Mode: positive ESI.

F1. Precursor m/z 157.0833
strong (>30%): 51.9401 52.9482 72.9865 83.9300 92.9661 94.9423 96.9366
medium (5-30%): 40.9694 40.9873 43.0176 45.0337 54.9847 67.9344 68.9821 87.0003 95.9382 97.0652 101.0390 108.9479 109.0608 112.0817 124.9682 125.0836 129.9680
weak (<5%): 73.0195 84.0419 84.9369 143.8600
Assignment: Likely inorganic or metal-containing ion. This scan alone may not settle the call. Estimated probability 0.78.

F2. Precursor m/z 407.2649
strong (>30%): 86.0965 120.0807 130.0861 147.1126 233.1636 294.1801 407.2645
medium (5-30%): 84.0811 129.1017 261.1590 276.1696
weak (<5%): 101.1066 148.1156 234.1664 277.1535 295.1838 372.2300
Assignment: [M+H]+ of C21H34N4O4; a weak lead is leucylphenylalanyllysine, CC(C)CC(N)C(=O)NC(Cc1ccccc1)C(=O)NC(CCCCN)C(=O)O or something close to it. Estimated probability 0.53.
Peak formulas, by exact mass: 84.0811 C5H10N+ | 86.0965 C5H12N+ | 101.1066 C5H13N2+ | 120.0807 C8H10N+ | 129.1017 C6H13N2O+ | 130.0861 C6H12NO2+ | 147.1126 C6H15N2O2+ | 233.1636 C14H21N2O+ | 261.1590 C15H21N2O2+ | 276.1696 C15H22N3O2+ | 294.1801 C15H24N3O3+ | 407.2645 C21H35N4O4+ precursor
Candidates for C21H34N4O4 [M+H]+, with the chance of each: isoleucylphenylalanyllysine, CCC(C)C(N)C(=O)NC(Cc1ccccc1)C(=O)NC(CCCCN)C(=O)O 0.08 | leucylphenylalanyllysine, CC(C)CC(N)C(=O)NC(Cc1ccccc1)C(=O)NC(CCCCN)C(=O)O 0.06 | not listed 0.86

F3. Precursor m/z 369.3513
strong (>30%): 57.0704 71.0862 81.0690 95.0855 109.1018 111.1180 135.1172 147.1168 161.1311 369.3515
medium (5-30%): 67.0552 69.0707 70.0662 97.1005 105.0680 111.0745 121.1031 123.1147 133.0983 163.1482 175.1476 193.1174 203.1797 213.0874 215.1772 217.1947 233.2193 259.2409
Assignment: Low-mass fragments fit 163.1482 C12H19+, 147.1168 C11H15+, 135.1172 C10H15+, 97.1005 C7H13+, 95.0855 C7H11+, 81.0690 C6H9+, 57.0704 C4H9+.

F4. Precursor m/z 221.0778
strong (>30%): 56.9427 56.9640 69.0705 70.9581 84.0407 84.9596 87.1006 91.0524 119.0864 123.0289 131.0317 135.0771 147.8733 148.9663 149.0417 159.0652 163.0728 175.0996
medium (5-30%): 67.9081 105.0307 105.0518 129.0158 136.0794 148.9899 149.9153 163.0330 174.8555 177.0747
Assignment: Losses from the precursor: C3H2O3 to 135.0771. Low-mass fragments fit 69.0705 C5H9+.

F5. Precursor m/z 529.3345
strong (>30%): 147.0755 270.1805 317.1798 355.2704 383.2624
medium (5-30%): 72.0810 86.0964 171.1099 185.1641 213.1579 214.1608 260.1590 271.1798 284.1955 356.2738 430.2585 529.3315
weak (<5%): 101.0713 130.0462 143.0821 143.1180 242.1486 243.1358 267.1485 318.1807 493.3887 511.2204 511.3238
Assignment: C24H45N6O7+; most likely C24H44N6O7 as [M+H]+. No structure assigned. Likely class: Polypeptides. Estimated probability 0.90.
Peak formulas, by exact mass: 72.0810 C4H10N+ | 86.0964 C5H12N+ | 101.0713 C4H9N2O+ | 147.0755 C5H11N2O3+ | 185.1641 C10H21N2O+ | 242.1486 C11H20N3O3+ | 260.1590 C11H22N3O4+ | 270.1805 C13H24N3O3+ | 271.1798 C17H23N2O+ | 284.1955 C14H26N3O3+ | 317.1798 C13H25N4O5+ | 355.2704 C18H35N4O3+ | 529.3315 C24H45N6O7+ precursor

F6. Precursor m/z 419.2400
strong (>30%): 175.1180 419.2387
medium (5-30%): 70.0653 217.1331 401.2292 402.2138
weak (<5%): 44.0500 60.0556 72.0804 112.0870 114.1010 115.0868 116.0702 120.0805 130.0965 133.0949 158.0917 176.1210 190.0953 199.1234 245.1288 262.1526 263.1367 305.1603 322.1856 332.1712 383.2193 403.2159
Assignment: Likely prolylphenylalanylarginine, NC(N)=NCCCC(NC(=O)C(Cc1ccccc1)NC(=O)C1CCCN1)C(=O)O or a close isomer (C20H30N6O4, [M+H]+). Likely class: Polypeptides. Estimated probability 0.76.
Peak formulas, by exact mass: 70.0653 C4H8N+ | 112.0870 C5H10N3+ | 116.0702 C5H10NO2+ | 120.0805 C8H10N+ | 158.0917 C6H12N3O2+ | 175.1180 C6H15N4O2+ | 217.1331 C13H17N2O+ | 245.1288 C14H17N2O2+ | 305.1603 C15H21N4O3+ | 332.1712 C16H22N5O3+ loss of C4H9NO | 401.2292 C20H29N6O3+ loss of H2O | 402.2138 C20H28N5O4+ loss of NH3 | 419.2387 C20H31N6O4+ precursor
Candidates for C20H30N6O4 [M+H]+, with the chance of each: prolylphenylalanylarginine, NC(N)=NCCCC(NC(=O)C(Cc1ccccc1)NC(=O)C1CCCN1)C(=O)O 0.76 | not listed 0.24

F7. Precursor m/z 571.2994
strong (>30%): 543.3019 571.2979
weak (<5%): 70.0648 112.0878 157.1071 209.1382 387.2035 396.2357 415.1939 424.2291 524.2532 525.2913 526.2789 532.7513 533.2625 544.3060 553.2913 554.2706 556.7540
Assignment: Tentative composition C27H39N8O6+. Estimated probability 0.76.
Peak formulas, by exact mass: 157.1071 C6H13N4O+ | 424.2291 C18H30N7O5+ | 543.3019 C26H39N8O5+ loss of CO | 571.2979 C27H39N8O6+ precursor
Candidates for C27H38N8O6 [M+H]+, with the chance of each: N=C(N)NCCCC1NC(=O)C2CCCN2C(=O)CNC(=O)C2CC(O)CN2C(=O)C(Cc2ccccc2)NC1=O (in silico) 0.05 | N=C(N)NCCCC1NC(=O)C2CCCN2C(=O)C(Cc2ccc(O)cc2)NC(=O)CNC(=O)C2CCCN2C1=O (in silico) 0.05 | not listed 0.90

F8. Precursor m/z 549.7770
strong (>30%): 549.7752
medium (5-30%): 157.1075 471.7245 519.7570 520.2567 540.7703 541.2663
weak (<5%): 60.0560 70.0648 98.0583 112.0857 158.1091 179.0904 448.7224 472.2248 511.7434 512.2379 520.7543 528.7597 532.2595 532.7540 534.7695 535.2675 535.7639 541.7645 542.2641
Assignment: Low-mass fragments fit 157.1075 C6H13N4O+, 70.0648 C4H8N+.

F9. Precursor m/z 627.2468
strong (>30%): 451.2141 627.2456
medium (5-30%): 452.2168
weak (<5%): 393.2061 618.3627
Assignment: C24H44NaO17+; most likely C24H44O17 as [M+Na]+. No structure assigned. Another ion of the same compound would help confirm this. Estimated probability 0.74.
Peak formulas, by exact mass: 451.2141 C18H36NaO11+ | 627.2456 C24H44NaO17+ precursor

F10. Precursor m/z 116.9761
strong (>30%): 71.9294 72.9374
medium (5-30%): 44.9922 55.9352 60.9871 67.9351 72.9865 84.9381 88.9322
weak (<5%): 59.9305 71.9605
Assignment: Likely inorganic or metal-containing ion. Estimated probability 0.80.

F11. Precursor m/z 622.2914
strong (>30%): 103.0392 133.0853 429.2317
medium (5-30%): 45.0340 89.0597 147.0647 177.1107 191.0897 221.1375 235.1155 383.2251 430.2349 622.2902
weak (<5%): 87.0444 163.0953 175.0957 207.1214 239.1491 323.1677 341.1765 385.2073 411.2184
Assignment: C24H48NO17+; most likely C24H44O17 as [M+NH4]+. No structure assigned. Likely class: Organooxygen compounds. Estimated probability 0.80.
Peak formulas, by exact mass: 45.0340 C2H5O+ | 89.0597 C4H9O2+ | 103.0392 C4H7O3+ | 133.0853 C6H13O3+ | 147.0647 C6H11O4+ | 221.1375 C10H21O5+ | 383.2251 C17H35O9+ | 429.2317 C18H37O11+ | 622.2902 C24H48NO17+ precursor
Candidates for C24H44O17 [M+NH4]+, with the chance of each: O=C(COCCOCCOCCOCCOCCOCCOCCOCCO)OC1OC(C(=O)O)C(O)C(O)C1O (in silico) 0.17 | not listed 0.83

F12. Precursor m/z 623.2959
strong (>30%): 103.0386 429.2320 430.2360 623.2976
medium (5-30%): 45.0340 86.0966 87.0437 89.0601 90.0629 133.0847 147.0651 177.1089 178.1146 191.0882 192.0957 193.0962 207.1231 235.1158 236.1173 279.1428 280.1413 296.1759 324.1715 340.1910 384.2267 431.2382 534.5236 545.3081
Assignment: C24H48NO17+; most likely C24H44O17 as [M+NH4]+. No structure assigned. What was isolated is the M+1 isotope of that ion. Estimated probability 0.71.

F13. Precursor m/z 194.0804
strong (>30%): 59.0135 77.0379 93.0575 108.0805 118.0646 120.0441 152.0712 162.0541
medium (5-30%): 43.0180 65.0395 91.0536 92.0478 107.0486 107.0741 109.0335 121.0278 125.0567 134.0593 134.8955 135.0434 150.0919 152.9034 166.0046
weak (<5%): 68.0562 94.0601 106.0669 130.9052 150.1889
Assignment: Tentatively methyl 4-acetamidobenzoate, COC(=O)c1ccc(NC(C)=O)cc1 (C10H11NO3, [M+H]+). Likely class: Benzene and substituted derivatives. Estimated probability 0.68.
Peak formulas, by exact mass: 43.0180 C2H3O+ | 59.0135 C2H3O2+ | 77.0379 C6H5+ | 91.0536 C7H7+ | 93.0575 C6H7N+• | 107.0486 C7H7O+ loss of C3H5NO2 | 108.0805 C7H10N+ loss of C3H2O3 | 118.0646 C8H8N+ loss of C2H4O3 | 120.0441 C7H6NO+ loss of C3H6O2 | 121.0278 C7H5O2+ loss of C3H7NO | 134.0593 C8H8NO+ loss of C2H4O2 | 135.0434 C8H7O2+ loss of C2H5NO | 150.0919 C9H12NO+ loss of CO2 | 152.0712 C8H10NO2+ loss of C2H2O | 162.0541 C9H8NO2+ loss of CH4O
Candidates for C10H11NO3 [M+H]+, with the chance of each: methyl 4-acetamidobenzoate, COC(=O)c1ccc(NC(C)=O)cc1 0.68 | not listed 0.32

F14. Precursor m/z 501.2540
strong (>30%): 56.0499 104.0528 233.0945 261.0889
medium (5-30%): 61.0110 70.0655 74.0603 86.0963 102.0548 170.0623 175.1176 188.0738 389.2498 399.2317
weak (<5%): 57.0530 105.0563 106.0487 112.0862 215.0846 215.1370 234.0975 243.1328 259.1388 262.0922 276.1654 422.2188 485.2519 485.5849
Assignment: Low-mass fragments fit 102.0548 C4H8NO2+, 86.0963 C5H12N+, 74.0603 C3H8NO+, 70.0655 C4H8N+, 56.0499 C3H6N+.

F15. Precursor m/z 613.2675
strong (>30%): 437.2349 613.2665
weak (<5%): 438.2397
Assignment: C24H46NaO16+; most likely C24H46O16 as [M+Na]+. No structure assigned. Likely class: Organooxygen compounds. Another ion of the same compound would help confirm this. Estimated probability 0.87.
Peak formulas, by exact mass: 437.2349 C18H38NaO10+ | 613.2665 C24H46NaO16+ precursor

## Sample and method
Source: Homo sapiens
MS platform: 6545 Q-TOF LC/MS
Dataset: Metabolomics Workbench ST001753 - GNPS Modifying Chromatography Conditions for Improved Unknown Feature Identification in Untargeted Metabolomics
Tags: GNPS
Accession: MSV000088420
